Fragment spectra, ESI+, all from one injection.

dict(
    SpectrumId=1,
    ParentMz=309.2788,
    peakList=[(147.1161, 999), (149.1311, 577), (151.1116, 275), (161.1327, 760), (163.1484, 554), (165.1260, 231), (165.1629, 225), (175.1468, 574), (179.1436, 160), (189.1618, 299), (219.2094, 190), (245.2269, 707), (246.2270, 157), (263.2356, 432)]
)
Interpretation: A weak lead: FA 18:2 ethyl ester, C20H36O2, [M+H]+. Confidence 0.60. RT = 260 s.
Peak assignments: 147.1161: C11H15+; 151.1116: C10H15O+; 165.1629: C12H21+; 179.1436: C12H19O+; 219.2094: C16H27+; 245.2269: C18H29+; 263.2356: C18H31O+

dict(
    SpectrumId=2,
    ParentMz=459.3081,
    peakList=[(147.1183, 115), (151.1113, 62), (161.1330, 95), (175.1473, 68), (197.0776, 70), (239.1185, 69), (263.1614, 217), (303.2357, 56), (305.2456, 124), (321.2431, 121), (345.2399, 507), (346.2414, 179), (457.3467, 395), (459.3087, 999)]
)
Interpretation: Tentative composition C28H43O5+. This scan alone may not settle the call. RT = 269 s

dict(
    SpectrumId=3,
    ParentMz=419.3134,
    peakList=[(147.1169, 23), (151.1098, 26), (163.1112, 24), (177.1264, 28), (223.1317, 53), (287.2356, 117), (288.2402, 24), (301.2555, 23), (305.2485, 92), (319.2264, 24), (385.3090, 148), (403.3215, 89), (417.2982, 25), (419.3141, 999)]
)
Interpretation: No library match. No confident formula. By mass alone: 147.1169 C11H15+. RT = 272 s

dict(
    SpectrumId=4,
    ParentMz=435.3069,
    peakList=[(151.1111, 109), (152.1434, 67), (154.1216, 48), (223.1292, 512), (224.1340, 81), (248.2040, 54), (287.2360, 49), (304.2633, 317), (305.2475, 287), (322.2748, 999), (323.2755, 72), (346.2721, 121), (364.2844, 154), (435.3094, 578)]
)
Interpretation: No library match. Ranked ion formulas (unconfirmed): C21H43N2O7+, score 0.29. By mass alone: 152.1434 C10H18N+. RT = 274 s

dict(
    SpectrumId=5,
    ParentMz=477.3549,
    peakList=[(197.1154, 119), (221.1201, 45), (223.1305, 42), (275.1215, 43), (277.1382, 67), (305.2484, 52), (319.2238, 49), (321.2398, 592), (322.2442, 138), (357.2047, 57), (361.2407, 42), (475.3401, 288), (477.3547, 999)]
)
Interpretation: Tentative composition C27H50NaO5+. Confidence 0.64. RT = 288 s.
Peak assignments: 197.1154: C9H18NaO3+; 223.1305: C11H20NaO3+; 319.2238: C18H32NaO3+; 321.2398: C18H34NaO3+; 477.3547: C27H50NaO5+ precursor

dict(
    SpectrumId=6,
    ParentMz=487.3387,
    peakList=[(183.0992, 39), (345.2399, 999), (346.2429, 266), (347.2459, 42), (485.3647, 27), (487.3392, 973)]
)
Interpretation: Tentative composition C28H48NaO5+. This ion alone may not settle the call. Confidence 0.76. RT = 298 s.
Peak assignments: 345.2399: C20H34NaO3+; 487.3392: C28H48NaO5+ precursor

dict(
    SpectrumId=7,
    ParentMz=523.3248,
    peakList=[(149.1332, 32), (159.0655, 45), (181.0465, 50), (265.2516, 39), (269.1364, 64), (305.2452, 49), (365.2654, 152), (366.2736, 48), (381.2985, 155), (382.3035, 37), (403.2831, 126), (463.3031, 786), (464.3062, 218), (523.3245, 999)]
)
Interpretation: [M+Na]+ of C27H48O8; a weak lead is 2,3-diacetyloxypropyl 12-acetyloxyoctadecanoate, CCCCCCC(CCCCCCCCCCC(=O)OCC(COC(C)=O)OC(C)=O)OC(C)=O or something close to it. Confidence 0.51. RT = 306 s.
Candidates for C27H48O8 [M+Na]+, with the chance of each: 2,3-diacetyloxypropyl 12-acetyloxyoctadecanoate, CCCCCCC(CCCCCCCCCCC(=O)OCC(COC(C)=O)OC(C)=O)OC(C)=O (0.37); 1,3-diacetyloxypropan-2-yl 12-acetyloxyoctadecanoate, CCCCCCC(CCCCCCCCCCC(=O)OC(COC(C)=O)COC(C)=O)OC(C)=O (0.07); CCCCCCCC(CCCCCCCCCC(=O)OCC(COC(C)=O)OC(C)=O)OC(C)=O (0.06); 2,3-diacetyloxypropyl 3-acetyloxyoctadecanoate, CCCCCCCCCCCCCCCC(CC(=O)OCC(COC(C)=O)OC(C)=O)OC(C)=O (0.03); other (0.47)
Peak assignments: 159.0655: C7H11O4+; 181.0465: C7H10NaO4+; 265.2516: C18H33O+; 269.1364: C12H22NaO5+; 365.2654: C20H38NaO4+; 463.3031: C25H44NaO6+; 523.3245: C27H48NaO8+ precursor

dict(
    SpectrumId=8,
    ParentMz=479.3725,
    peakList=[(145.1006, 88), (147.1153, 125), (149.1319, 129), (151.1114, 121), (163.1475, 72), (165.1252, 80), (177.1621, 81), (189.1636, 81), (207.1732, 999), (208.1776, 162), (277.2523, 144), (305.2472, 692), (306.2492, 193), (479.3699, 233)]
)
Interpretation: Tentative composition C29H51O5+. Confidence 0.58. RT = 315 s.
Peak assignments: 145.1006: C11H13+; 151.1114: C10H15O+; 189.1636: C14H21+; 207.1732: C14H23O+; 277.2523: C19H33O+; 479.3699: C29H51O5+ precursor

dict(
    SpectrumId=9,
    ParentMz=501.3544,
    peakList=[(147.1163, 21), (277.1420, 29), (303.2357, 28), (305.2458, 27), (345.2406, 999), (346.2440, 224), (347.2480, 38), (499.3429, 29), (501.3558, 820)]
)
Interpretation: Tentative composition C29H50NaO5+. This ion alone may not settle the call. Confidence 0.78. RT = 316 s

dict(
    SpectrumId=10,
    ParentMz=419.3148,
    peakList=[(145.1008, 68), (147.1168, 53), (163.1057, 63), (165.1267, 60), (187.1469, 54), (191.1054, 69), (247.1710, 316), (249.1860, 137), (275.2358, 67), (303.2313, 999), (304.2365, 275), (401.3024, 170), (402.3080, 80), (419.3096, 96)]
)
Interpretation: Tentative composition C24H44NaO4+. This scan alone may not settle the call. RT = 317 s

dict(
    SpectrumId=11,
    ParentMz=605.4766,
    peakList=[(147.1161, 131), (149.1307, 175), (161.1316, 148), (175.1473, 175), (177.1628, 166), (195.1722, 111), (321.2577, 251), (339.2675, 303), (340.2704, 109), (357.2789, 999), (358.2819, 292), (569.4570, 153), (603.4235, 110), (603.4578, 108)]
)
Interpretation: Tentative composition C37H65O6+. Confidence 0.82. RT = 322 s.
Peak assignments: 147.1161: C11H15+; 175.1473: C13H19+; 177.1628: C13H21+; 321.2577: C24H33+; 357.2789: C24H37O2+; 569.4570: C37H61O4+

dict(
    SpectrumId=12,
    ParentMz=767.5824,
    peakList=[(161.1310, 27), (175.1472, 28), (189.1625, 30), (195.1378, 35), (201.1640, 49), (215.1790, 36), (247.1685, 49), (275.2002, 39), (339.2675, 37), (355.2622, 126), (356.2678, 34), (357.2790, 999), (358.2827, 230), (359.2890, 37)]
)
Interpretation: [M+H]+ of C48H78O7; a weak lead is CC(CCC(=O)OC1CCC2(C)C(CCC3C2CC(O)C2(C)C(C(C)CCC(=O)O)CCC32)C1)C1CCC2C3CCC4CC(O)CCC4(C)C3CC(O)C12C or something close to it. Likely class: Steroids and steroid derivatives. Confidence 0.52. RT = 325 s.
Candidates for C48H78O7 [M+H]+, with the chance of each: CC(CCC(=O)OC1CCC2(C)C(C1)CC(O)C1C2CCC2(C)C(C(C)CCC(=O)O)CCC12)C1CCC2C3C(O)CC4CC(O)CCC4(C)C3CCC12C (0.12); CC(CCC(=O)OC1CCC2(C)C(CCC3C2CC(O)C2(C)C(C(C)CCC(=O)O)CCC32)C1)C1CCC2C3CCC4CC(O)CCC4(C)C3CC(O)C12C (0.08); CC(CCC(=O)O)C1CCC2C3C(O)CC4CC(OC(=O)CCC(C)C5CCC6C7CCC8CC(O)CCC8(C)C7CC(O)C56C)CCC4(C)C3CCC12C (0.03); CC(CCC(=O)OC1CCC2(C)C(C1)CC(O)C1C2CCC2(C)C(C(C)CCC(=O)O)CCC12)C1CCC2C3CC(O)C4CC(O)CCC4(C)C3CCC12C (0.03); CC(CCC(=O)OC1CC2CC(O)CCC2(C)C2CCC3(C)C(C(C)CCC(=O)O)CCC3C12)C1CCC2C3C(O)CC4CC(O)CCC4(C)C3CCC12C (0.03); other (0.71)
Peak assignments: 201.1640: C15H21+; 247.1685: C16H23O2+; 355.2622: C24H35O2+; 357.2790: C24H37O2+

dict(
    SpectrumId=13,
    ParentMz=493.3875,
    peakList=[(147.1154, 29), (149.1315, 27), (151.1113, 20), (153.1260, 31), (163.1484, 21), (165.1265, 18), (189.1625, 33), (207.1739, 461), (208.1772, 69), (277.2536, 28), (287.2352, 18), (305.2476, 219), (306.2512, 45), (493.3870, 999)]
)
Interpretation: Tentative composition C30H53O5+. This scan alone may not settle the call. Confidence 0.58. RT = 330 s.
Peak assignments: 151.1113: C10H15O+; 189.1625: C14H21+; 207.1739: C14H23O+; 493.3870: C30H53O5+ precursor

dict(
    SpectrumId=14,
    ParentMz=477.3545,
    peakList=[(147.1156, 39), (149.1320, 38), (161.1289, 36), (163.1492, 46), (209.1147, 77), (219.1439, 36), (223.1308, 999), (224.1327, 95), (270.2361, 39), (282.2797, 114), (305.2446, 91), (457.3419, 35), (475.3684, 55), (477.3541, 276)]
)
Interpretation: Likely formula C27H50O5 ([M+Na]+, ion C27H50NaO5+). This ion alone may not settle the call. Confidence 0.72. RT = 334 s.
Peak assignments: 209.1147: C10H18NaO3+; 223.1308: C11H20NaO3+; 477.3541: C27H50NaO5+ precursor

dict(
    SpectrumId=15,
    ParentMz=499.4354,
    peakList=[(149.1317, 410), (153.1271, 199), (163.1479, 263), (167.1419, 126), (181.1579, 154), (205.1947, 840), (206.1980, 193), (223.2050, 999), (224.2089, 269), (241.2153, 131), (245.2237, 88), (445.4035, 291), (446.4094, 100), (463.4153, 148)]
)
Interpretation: [M+H]+ of C30H58O5; a weak lead is 15-(15-hydroxypentadecanoyloxy)pentadecanoic acid, O=C(O)CCCCCCCCCCCCCCOC(=O)CCCCCCCCCCCCCCO or something close to it. Confidence 0.50. RT = 336 s.
Candidates for C30H58O5 [M+H]+, with the chance of each: 15-(15-hydroxypentadecanoyloxy)pentadecanoic acid, O=C(O)CCCCCCCCCCCCCCOC(=O)CCCCCCCCCCCCCCO (0.42); other (0.58)
Peak assignments: 153.1271: C10H17O+; 167.1419: C11H19O+; 181.1579: C12H21O+; 205.1947: C15H25+; 223.2050: C15H27O+; 241.2153: C15H29O2+; 445.4035: C30H53O2+; 463.4153: C30H55O3+

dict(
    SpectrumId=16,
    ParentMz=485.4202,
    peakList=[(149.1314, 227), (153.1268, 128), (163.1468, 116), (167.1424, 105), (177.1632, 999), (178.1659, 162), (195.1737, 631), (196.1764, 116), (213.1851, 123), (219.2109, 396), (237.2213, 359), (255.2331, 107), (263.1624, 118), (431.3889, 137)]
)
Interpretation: Tentative composition C29H57O5+. This scan alone may not settle the call. Confidence 0.80. RT = 345 s.
Peak assignments: 153.1268: C10H17O+; 167.1424: C11H19O+; 177.1632: C13H21+; 195.1737: C13H23O+; 213.1851: C13H25O2+; 219.2109: C16H27+; 237.2213: C16H29O+; 431.3889: C29H51O2+

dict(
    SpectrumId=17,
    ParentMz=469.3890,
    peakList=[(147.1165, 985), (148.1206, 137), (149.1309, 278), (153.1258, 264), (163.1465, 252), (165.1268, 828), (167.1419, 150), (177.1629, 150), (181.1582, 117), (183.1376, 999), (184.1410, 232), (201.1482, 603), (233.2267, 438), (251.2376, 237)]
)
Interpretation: Likely formula C28H52O5 ([M+H]+, ion C28H53O5+). Likely class: Fatty Acyls. Confidence 0.88. RT = 350 s.
Peak assignments: 147.1165: C11H15+; 165.1268: C11H17O+; 167.1419: C11H19O+; 177.1629: C13H21+; 181.1582: C12H21O+; 183.1376: C11H19O2+; 201.1482: C11H21O3+; 233.2267: C17H29+; 251.2376: C17H31O+

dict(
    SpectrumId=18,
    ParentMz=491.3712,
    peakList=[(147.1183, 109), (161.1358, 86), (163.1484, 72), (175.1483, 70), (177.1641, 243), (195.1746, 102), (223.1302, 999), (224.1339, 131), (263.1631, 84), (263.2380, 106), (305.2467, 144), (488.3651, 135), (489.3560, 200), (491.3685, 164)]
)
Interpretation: Likely formula C28H52O5 ([M+Na]+, ion C28H52NaO5+). Likely class: Fatty Acyls. This ion alone may not settle the call. Confidence 0.83. RT = 351 s.
Peak assignments: 175.1483: C13H19+; 177.1641: C13H21+; 195.1746: C13H23O+; 223.1302: C11H20NaO3+; 263.1631: C16H23O3+; 491.3685: C28H52NaO5+ precursor

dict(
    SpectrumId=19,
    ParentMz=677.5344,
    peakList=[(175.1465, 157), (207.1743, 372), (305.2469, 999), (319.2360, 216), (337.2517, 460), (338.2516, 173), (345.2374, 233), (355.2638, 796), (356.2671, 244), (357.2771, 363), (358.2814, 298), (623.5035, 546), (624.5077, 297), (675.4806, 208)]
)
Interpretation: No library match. No confident formula. RT = 352 s

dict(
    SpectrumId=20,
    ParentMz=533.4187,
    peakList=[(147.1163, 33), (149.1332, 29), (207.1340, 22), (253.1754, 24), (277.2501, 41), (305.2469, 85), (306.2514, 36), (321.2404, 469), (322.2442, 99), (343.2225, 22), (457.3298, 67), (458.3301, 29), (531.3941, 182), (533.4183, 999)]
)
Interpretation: Tentative composition C33H57O5+. This scan alone may not settle the call. Confidence 0.75. RT = 354 s.
Peak assignments: 147.1163: C11H15+; 321.2404: C20H33O3+; 533.4183: C33H57O5+ precursor

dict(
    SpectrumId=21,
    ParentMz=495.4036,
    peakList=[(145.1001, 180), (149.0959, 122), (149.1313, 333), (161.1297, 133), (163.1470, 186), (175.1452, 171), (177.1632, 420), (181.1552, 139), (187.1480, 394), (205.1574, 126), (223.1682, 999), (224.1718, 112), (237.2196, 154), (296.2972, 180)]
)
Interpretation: Tentative composition C30H55O5+. Confidence 0.57. RT = 359 s.
Peak assignments: 145.1001: C11H13+; 149.0959: C10H13O+; 177.1632: C13H21+; 187.1480: C14H19+; 205.1574: C14H21O+; 223.1682: C14H23O2+

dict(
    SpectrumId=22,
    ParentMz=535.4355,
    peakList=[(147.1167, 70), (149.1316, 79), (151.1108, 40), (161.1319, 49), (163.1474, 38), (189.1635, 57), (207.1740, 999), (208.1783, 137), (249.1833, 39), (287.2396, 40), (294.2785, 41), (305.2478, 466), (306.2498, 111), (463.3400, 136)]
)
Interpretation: Tentative composition C33H59O5+. Confidence 0.53. RT = 373 s.
Peak assignments: 147.1167: C11H15+; 151.1108: C10H15O+; 189.1635: C14H21+; 207.1740: C14H23O+; 463.3400: C28H47O5+

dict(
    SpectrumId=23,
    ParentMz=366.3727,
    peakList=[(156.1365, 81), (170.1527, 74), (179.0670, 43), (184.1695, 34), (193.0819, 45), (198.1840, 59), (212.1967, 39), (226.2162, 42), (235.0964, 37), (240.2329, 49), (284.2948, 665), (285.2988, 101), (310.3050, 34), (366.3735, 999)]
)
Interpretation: Likely formula C24H47NO ([M+H]+, ion C24H48NO+). Confidence 0.82. RT = 376 s.
Peak assignments: 170.1527: C10H20NO+; 184.1695: C11H22NO+; 198.1840: C12H24NO+; 226.2162: C14H28NO+; 284.2948: C18H38NO+; 366.3735: C24H48NO+ precursor

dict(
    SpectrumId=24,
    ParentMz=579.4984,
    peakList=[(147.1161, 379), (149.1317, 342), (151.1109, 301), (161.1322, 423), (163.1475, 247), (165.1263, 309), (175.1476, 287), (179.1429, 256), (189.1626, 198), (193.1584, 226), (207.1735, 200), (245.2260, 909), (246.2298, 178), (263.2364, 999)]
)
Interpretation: [M+H]+ of C36H66O5; a weak lead is CCCCCCC(O)CC=CCCCCCCCC(=O)OC(CC=CCCCCCCCC(=O)O)CCCCCC or something close to it. Likely class: Fatty Acyls. Confidence 0.52. RT = 379 s.
Candidates for C36H66O5 [M+H]+, with the chance of each: CCCCCCC(O)CC=CCCCCCCCC(=O)OC(CC=CCCCCCCCC(=O)O)CCCCCC (0.10); CCCCCCC(CC=CCCCCCCCC(=O)O)OC(CC=CCCCCCCCC(=O)O)CCCCCC (0.07); CCCCCC=CCC(CCCCCCCCC(=O)O)OC(CC=CCCCCC)CCCCCCCCC(=O)O (0.05); 10-[(Z)-10-hydroxyoctadec-12-enoyl]oxyoctadec-12-enoic acid, CCCCCC=CCC(O)CCCCCCCCC(=O)OC(CC=CCCCCC)CCCCCCCCC(=O)O (0.04); CCCCCC=CCCC(CCCCCCCC(=O)O)OC(CCC=CCCCCC)CCCCCCCC(=O)O (0.03); other (0.71)
Peak assignments: 147.1161: C11H15+; 151.1109: C10H15O+; 165.1263: C11H17O+; 175.1476: C13H19+; 179.1429: C12H19O+; 189.1626: C14H21+; 193.1584: C13H21O+; 207.1735: C14H23O+; 245.2260: C18H29+; 263.2364: C18H31O+

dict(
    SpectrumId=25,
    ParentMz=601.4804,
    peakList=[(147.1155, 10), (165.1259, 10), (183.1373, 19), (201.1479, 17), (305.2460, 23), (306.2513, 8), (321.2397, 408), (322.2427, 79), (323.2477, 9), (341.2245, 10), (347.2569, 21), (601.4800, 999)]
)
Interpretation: Likely formula C36H66O5 ([M+Na]+, ion C36H66NaO5+). Confidence 0.72. RT = 380 s.
Candidates for C36H66O5 [M+Na]+, with the chance of each: CCCCCCC(O)CC=CCCCCCCCC(=O)OC(=O)CCCCCCCC=CCC(O)CCCCCC (0.07); 12-[(12R)-12-hydroxyoctadec-9-enoyl]oxyoctadec-2-enoic acid, CCCCCCC(O)CC=CCCCCCCCC(=O)OC(CCCCCC)CCCCCCCCC=CC(=O)O (0.06); other (0.87)
Peak assignments: 183.1373: C11H19O2+; 201.1479: C11H21O3+; 321.2397: C18H34NaO3+; 347.2569: C22H35O3+; 601.4800: C36H66NaO5+ precursor

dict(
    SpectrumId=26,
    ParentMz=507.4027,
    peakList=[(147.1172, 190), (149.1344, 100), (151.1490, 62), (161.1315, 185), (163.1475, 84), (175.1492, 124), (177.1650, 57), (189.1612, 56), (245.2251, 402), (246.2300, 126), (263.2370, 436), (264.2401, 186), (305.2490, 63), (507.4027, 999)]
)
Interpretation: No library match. No confident formula. By mass alone: 147.1172 C11H15+. RT = 381 s

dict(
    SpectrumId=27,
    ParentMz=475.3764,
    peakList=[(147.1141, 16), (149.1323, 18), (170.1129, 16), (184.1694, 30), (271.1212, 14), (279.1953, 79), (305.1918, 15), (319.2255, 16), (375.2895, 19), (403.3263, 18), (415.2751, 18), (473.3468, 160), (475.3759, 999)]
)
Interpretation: Tentative composition C28H52NaO4+. This scan alone may not settle the call. RT = 384 s

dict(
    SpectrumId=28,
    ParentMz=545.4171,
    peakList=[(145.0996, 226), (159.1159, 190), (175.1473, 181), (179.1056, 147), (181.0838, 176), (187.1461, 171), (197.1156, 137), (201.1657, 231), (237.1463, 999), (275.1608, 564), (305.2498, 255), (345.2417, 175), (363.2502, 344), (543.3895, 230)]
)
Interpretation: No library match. No confident formula. By mass alone: 159.1159 C12H15+. RT = 389 s

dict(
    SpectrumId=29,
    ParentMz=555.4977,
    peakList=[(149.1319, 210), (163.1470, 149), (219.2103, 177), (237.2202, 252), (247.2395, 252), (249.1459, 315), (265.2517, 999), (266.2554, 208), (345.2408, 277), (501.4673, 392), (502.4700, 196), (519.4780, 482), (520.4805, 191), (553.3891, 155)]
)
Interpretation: Tentative composition C34H67O5+. This scan alone may not settle the call. Confidence 0.77. RT = 390 s.
Peak assignments: 219.2103: C16H27+; 237.2202: C16H29O+; 265.2517: C18H33O+; 501.4673: C34H61O2+; 519.4780: C34H63O3+

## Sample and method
Instrument: maXis
Preparation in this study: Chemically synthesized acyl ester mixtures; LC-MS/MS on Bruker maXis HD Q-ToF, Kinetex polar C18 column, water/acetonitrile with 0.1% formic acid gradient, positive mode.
Run details: run type: standard; method: LC-MS/MS, maXis Q-ToF, positive mode; material: synthetic acyl ester mixture with fatty acid C20:2
Data set: Synthetic mixtures of acyl esters
